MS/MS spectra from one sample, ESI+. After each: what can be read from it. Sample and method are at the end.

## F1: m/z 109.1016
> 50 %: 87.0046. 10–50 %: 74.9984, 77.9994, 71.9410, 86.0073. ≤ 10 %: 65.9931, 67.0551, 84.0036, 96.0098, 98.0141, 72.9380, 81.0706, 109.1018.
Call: Tentative composition C8H13+. The call may need more than this one scan. Some main peaks are unassigned, so the spectrum may be mixed. The spectrum may be mixed. tR 7.7 min. CE 30.

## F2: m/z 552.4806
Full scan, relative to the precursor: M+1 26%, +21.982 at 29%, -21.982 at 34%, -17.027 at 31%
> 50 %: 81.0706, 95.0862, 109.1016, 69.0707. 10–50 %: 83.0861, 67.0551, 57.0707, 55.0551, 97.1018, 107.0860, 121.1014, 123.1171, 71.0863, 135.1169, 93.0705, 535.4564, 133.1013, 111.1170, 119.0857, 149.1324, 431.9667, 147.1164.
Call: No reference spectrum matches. Formula candidates: C34H66NO2S+, score 0.60. Assuming C34H66NO2S+: fragment formulas: 535.4564 C34H63O2S+, 149.1324 C11H17+, 135.1169 C10H15+, 133.1013 C10H13+, 123.1171 C9H15+, 121.1014 C9H13+, 119.0857 C9H11+, 111.1170 C8H15+, 109.1016 C8H13+, 107.0860 C8H11+, 97.1018 C7H13+, 95.0862 C7H11+, 93.0705 C7H9+, 83.0861 C6H11+, 81.0706 C6H9+, 71.0863 C5H11+, 69.0707 C5H9+, 67.0551 C5H7+, 57.0707 C4H9+, 55.0551 C4H7+. Mass differences fit NH3 to 535.4564. tR 13.1 min. CE 30.

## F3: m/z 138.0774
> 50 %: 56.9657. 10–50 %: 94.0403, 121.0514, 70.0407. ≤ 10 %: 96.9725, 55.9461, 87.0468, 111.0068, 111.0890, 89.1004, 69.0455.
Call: Composition C5H8N5+; not identified further. The spectrum may be mixed. tR 8.3 min. CE 30.

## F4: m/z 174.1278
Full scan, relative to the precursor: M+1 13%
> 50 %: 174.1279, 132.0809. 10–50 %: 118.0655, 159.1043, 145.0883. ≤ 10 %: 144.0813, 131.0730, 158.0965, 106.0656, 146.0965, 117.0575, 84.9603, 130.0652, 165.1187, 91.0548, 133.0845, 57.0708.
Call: [M+H]+ of C12H15N, probably 2,2,4-Trimethyl-1,2-dihydroquinoline, CC1=CC(C)(C)Nc2ccccc21. Class: Quinolines and derivatives. Estimated probability 0.88. tR 6.8 min. CE 30.
Peak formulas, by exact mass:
- 106.0656 C7H8N+ loss of C5H8
- 118.0655 C8H8N+ loss of C4H8
- 132.0809 C9H10N+ loss of C3H6
- 144.0813 C10H10N+ loss of C2H6
- 145.0883 C10H11N+•
- 146.0965 C10H12N+ loss of C2H4
- 158.0965 C11H12N+ loss of CH4
- 159.1043 C11H13N+•
- 174.1279 C12H16N+ precursor
Candidates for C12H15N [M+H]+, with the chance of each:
- 2,2,4-Trimethyl-1,2-dihydroquinoline, CC1=CC(C)(C)Nc2ccccc21 88%
- none of these 12%

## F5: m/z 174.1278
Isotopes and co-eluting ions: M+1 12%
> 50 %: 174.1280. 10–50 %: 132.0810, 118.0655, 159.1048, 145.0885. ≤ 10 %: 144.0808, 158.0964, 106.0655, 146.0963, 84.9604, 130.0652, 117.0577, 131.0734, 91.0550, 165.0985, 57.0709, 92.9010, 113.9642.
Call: [M+H]+ of C12H15N, probably 2,2,4-Trimethyl-1,2-dihydroquinoline, CC1=CC(C)(C)Nc2ccccc21. Class: Quinolines and derivatives. Estimated probability 0.88. tR 6.3 min. CE 30.
Peak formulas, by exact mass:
- 106.0655 C7H8N+ loss of C5H8
- 118.0655 C8H8N+ loss of C4H8
- 130.0652 C9H8N+ loss of C3H8
- 132.0810 C9H10N+ loss of C3H6
- 144.0808 C10H10N+ loss of C2H6
- 145.0885 C10H11N+•
- 146.0963 C10H12N+ loss of C2H4
- 158.0964 C11H12N+ loss of CH4
- 159.1048 C11H13N+•
- 174.1280 C12H16N+ precursor
Candidates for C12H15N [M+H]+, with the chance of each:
- 2,2,4-Trimethyl-1,2-dihydroquinoline, CC1=CC(C)(C)Nc2ccccc21 88%
- none of these 12%

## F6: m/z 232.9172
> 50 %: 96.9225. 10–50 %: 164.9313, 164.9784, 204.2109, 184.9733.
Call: Reads as inorganic or metal-containing ion. Estimated probability 0.65. The spectrum may be mixed. tR 0.8 min. CE 30.

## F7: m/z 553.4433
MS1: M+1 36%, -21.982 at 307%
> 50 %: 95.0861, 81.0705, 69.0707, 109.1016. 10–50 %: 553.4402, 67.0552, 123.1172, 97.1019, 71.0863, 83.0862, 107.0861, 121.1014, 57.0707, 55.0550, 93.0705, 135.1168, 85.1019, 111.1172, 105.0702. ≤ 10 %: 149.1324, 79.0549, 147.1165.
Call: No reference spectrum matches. No formula scored well. By mass alone: 149.1324 C11H17+, 135.1168 C10H15+, 123.1172 C9H15+, 121.1014 C9H13+, 111.1172 C8H15+, 109.1016 C8H13+, 107.0861 C8H11+, 105.0702 C8H9+, 97.1019 C7H13+, 95.0861 C7H11+, 93.0705 C7H9+, 85.1019 C6H13+, 83.0862 C6H11+, 81.0705 C6H9+, 79.0549 C6H7+, 71.0863 C5H11+, 69.0707 C5H9+, 67.0552 C5H7+, 57.0707 C4H9+, 55.0550 C4H7+. tR 11.5 min. CE 30.

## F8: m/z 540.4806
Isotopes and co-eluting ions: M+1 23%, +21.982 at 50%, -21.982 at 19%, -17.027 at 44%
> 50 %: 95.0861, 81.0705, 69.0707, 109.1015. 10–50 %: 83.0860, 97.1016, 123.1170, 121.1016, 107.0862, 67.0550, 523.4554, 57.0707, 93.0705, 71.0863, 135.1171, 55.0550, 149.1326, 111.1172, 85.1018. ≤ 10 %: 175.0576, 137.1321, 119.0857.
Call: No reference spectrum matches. Formula candidates: C33H66NO2S+, score 0.49. Mass differences fit NH3 to 523.4554. By mass alone: 149.1326 C11H17+, 135.1171 C10H15+, 123.1170 C9H15+, 121.1016 C9H13+, 119.0857 C9H11+, 111.1172 C8H15+, 109.1015 C8H13+, 107.0862 C8H11+, 97.1016 C7H13+, 95.0861 C7H11+, 93.0705 C7H9+, 85.1018 C6H13+, 83.0860 C6H11+, 81.0705 C6H9+, 71.0863 C5H11+, 69.0707 C5H9+, 67.0550 C5H7+, 57.0707 C4H9+, 55.0550 C4H7+. tR 12.4 min. CE 30.

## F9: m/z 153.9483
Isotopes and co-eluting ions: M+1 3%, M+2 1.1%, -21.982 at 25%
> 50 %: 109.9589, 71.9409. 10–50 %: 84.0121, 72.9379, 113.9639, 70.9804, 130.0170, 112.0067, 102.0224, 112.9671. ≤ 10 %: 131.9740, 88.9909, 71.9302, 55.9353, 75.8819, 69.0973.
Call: Reads as inorganic or metal-containing ion. Estimated probability 0.80. tR 0.7 min. CE 30.

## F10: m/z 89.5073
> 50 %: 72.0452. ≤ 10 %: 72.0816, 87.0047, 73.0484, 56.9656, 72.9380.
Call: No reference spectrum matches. No formula scored well. tR 2.8 min. CE 30.

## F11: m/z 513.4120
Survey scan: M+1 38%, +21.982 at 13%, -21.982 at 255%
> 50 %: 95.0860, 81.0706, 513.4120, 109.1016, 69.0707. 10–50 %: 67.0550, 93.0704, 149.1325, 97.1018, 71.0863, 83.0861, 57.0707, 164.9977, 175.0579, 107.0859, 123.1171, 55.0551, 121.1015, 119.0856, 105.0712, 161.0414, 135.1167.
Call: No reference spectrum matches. No formula scored well. By mass alone: 149.1325 C11H17+, 135.1167 C10H15+, 123.1171 C9H15+, 121.1015 C9H13+, 119.0856 C9H11+, 109.1016 C8H13+, 107.0859 C8H11+, 97.1018 C7H13+, 95.0860 C7H11+, 93.0704 C7H9+, 83.0861 C6H11+, 81.0706 C6H9+, 71.0863 C5H11+, 69.0707 C5H9+, 67.0550 C5H7+, 57.0707 C4H9+, 55.0551 C4H7+. tR 10.5 min. CE 30.

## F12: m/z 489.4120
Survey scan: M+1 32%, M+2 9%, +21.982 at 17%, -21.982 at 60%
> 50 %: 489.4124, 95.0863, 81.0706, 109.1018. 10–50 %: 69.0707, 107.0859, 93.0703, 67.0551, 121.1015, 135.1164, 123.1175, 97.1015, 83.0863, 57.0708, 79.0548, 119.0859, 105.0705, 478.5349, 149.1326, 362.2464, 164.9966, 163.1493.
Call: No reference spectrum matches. No formula scored well. By mass alone: 163.1493 C12H19+, 149.1326 C11H17+, 123.1175 C9H15+, 121.1015 C9H13+, 119.0859 C9H11+, 109.1018 C8H13+, 107.0859 C8H11+, 105.0705 C8H9+, 97.1015 C7H13+, 95.0863 C7H11+, 93.0703 C7H9+, 83.0863 C6H11+, 81.0706 C6H9+, 79.0548 C6H7+, 69.0707 C5H9+, 67.0551 C5H7+, 57.0708 C4H9+. tR 10.4 min. CE 30.

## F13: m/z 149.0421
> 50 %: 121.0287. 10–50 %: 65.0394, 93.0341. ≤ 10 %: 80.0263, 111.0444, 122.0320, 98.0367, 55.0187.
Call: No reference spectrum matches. No formula scored well. By mass alone: 65.0394 C5H5+. The spectrum may be mixed. tR 8.8 min. CE 30.

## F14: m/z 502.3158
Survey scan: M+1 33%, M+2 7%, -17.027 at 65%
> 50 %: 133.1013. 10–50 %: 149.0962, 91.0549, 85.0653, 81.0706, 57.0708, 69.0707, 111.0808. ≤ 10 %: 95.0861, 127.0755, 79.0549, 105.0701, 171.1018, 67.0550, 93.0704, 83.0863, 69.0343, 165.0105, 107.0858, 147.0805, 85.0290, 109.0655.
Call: [M+NH4]+ of C29H40O6, probably CCCc1ccc(C2OC(C(O)CO)C3OC(c4ccc(CCC)cc4)OC(CCC)C3O2)cc1. Class: Benzene and substituted derivatives. Estimated probability 0.79. tR 9.6 min. CE 30.
Peak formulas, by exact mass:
- 57.0708 C4H9+
- 67.0550 C5H7+
- 69.0343 C4H5O+
- 69.0707 C5H9+
- 79.0549 C6H7+
- 81.0706 C6H9+
- 83.0863 C6H11+
- 85.0653 C5H9O+
- 91.0549 C7H7+ benzyl/tropylium
- 93.0704 C7H9+
- 95.0861 C7H11+
- 105.0701 C8H9+
- 111.0808 C7H11O+
- 127.0755 C7H11O2+
- 133.1013 C10H13+
- 149.0962 C10H13O+
- 171.1018 C9H15O3+
Candidates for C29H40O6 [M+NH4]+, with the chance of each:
- CCCc1ccc(C2OC(C(O)CO)C3OC(c4ccc(CCC)cc4)OC(CCC)C3O2)cc1 79%
- none of these 21%

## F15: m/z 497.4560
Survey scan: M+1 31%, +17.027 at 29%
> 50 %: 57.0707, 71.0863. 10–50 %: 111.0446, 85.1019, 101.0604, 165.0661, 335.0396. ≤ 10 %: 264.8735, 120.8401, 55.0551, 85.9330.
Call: Tentative composition C31H61O4+. Class: Fatty Acyls. Estimated probability 0.81. tR 5.3 min. CE 30.
Peak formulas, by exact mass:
- 55.0551 C4H7+
- 57.0707 C4H9+
- 71.0863 C5H11+
- 85.1019 C6H13+
- 101.0604 C5H9O2+
- 111.0446 C6H7O2+

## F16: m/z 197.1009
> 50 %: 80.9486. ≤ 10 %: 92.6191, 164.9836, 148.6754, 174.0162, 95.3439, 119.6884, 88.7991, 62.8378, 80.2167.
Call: Composition C6H14N4NaO2+; not identified further. This ion alone may not settle the call. Some main peaks are unassigned, so the spectrum may be mixed. The spectrum may be mixed. tR 0.8 min. CE 30.

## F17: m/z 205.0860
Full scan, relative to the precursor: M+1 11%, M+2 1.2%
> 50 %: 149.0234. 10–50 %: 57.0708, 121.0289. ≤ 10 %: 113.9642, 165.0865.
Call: Likely Monobutyl phthalate, CCCCOC(=O)c1ccccc1C(=O)O or a close isomer (C12H14O4, [M+H-H2O]+). Class: Benzene and substituted derivatives. Estimated probability 0.86. tR 6.6 min. CE 30.
Peak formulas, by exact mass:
- 57.0708 C4H9+ loss of C8H4O3
- 121.0289 C7H5O2+ loss of C5H8O
- 149.0234 C8H5O3+ loss of C4H8
Candidates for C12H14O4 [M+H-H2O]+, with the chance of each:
- Monobutyl phthalate, CCCCOC(=O)c1ccccc1C(=O)O 48%
- none of these 52%

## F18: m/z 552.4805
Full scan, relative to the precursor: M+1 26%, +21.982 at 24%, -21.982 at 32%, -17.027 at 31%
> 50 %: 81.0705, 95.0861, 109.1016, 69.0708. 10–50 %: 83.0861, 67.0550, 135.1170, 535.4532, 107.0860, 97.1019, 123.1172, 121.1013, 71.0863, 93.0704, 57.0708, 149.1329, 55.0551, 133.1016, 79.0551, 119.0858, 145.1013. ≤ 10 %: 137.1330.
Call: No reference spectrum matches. Formula candidates: C34H66NO2S+, score 0.74. Assuming C34H66NO2S+: assigned ions: 149.1329 C11H17+, 145.1013 C11H13+, 137.1330 C10H17+, 135.1170 C10H15+, 133.1016 C10H13+, 123.1172 C9H15+, 121.1013 C9H13+, 119.0858 C9H11+, 109.1016 C8H13+, 107.0860 C8H11+, 97.1019 C7H13+, 95.0861 C7H11+, 93.0704 C7H9+, 83.0861 C6H11+, 81.0705 C6H9+, 79.0551 C6H7+, 71.0863 C5H11+, 69.0708 C5H9+, 67.0550 C5H7+, 57.0708 C4H9+, 55.0551 C4H7+. tR 12.2 min. CE 30.

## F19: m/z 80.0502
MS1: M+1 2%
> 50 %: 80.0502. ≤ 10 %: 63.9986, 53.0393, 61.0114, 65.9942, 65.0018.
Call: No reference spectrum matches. No formula scored well. Mass differences fit HCN to 53.0393. By mass alone: 53.0393 C4H5+. tR 9.9 min. CE 30.

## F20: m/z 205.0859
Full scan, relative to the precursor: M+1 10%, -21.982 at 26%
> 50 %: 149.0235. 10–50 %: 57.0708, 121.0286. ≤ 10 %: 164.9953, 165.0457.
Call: Likely Monobutyl phthalate, CCCCOC(=O)c1ccccc1C(=O)O or a close isomer (C12H14O4, [M+H-H2O]+). Class: Benzene and substituted derivatives. Estimated probability 0.86. tR 2.7 min. CE 30.
Peak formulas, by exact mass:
- 57.0708 C4H9+ loss of C8H4O3
- 121.0286 C7H5O2+ loss of C5H8O
- 149.0235 C8H5O3+ loss of C4H8
Candidates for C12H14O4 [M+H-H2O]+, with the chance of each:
- Monobutyl phthalate, CCCCOC(=O)c1ccccc1C(=O)O 48%
- none of these 52%

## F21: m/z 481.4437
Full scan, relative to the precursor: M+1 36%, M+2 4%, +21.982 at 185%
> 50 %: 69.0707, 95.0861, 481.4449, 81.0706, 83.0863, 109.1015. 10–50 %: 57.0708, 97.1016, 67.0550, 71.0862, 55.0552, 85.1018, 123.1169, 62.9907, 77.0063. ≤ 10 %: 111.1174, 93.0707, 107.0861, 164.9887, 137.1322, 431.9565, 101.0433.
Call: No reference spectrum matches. Formula candidates: C31H61OS+, score 0.41. By mass alone: 123.1169 C9H15+, 111.1174 C8H15+, 109.1015 C8H13+, 107.0861 C8H11+, 97.1016 C7H13+, 95.0861 C7H11+, 93.0707 C7H9+, 85.1018 C6H13+, 83.0863 C6H11+, 81.0706 C6H9+, 71.0862 C5H11+, 69.0707 C5H9+, 67.0550 C5H7+, 57.0708 C4H9+. tR 11.5 min. CE 30.

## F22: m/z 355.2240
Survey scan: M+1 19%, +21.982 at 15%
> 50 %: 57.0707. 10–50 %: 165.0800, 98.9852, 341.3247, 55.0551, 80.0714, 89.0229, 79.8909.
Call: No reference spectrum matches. No formula scored well. By mass alone: 57.0707 C4H9+, 55.0551 C4H7+. tR 8.3 min. CE 30.

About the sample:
Organism or sample type: Homo sapiens
Acquired on: Thermo Q Exactive Orbitrap
Material: cultured cells
Treatment: normoxia (control)
Strain: T24 bladder cancer cell line
Time: 24 h
Method: positive mode, reversed phase
This injection: sample source: T24 cells
Title: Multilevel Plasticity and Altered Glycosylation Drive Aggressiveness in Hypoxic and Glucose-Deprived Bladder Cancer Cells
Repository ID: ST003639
